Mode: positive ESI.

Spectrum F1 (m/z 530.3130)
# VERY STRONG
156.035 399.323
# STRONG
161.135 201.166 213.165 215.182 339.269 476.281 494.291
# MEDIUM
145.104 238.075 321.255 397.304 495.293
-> Ion C27H48NO7S+, likely [M+H]+ of C27H47NO7S; structure open. Eluted at 4.5 min.

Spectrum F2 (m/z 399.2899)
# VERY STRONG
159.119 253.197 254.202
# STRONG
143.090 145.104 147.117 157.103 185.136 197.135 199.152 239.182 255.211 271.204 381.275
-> Composition C26H39O3+; not identified further. A better scan would help confirm this. Eluted at 5.3 min.

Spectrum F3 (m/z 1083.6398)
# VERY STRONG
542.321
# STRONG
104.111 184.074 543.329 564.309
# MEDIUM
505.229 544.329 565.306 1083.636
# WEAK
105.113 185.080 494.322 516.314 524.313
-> Best ion formula, uncertain: C56H97N2O14P2+. Much of the strong signal is not assigned to this ion. Eluted at 5.5 min.

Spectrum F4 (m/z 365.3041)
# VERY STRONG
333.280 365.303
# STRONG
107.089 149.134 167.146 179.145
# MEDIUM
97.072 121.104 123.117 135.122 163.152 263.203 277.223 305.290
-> Best ion formula, uncertain: C23H41O3+. Eluted at 8.4 min.

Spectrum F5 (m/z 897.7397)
# VERY STRONG
184.075 [C12H10NO+]
# STRONG
895.723
# MEDIUM
125.000 [C2H6O4P+] 148.997 184.016 [C7H7NO3P+] 185.055 [C7H9N2O4+] 226.955 283.020 321.231 413.345 615.504 832.632 893.733 895.530
-> Probably PC O-44:4, C52H98NO7P, as [M+NH4]+. Eluted at 9.3 min.

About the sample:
Source given for the study: animalia
Mass spectrometer: maXis
Preparation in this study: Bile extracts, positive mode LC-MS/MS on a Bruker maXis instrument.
Method: positive mode LC-MS/MS, maXis
Material: bile
Data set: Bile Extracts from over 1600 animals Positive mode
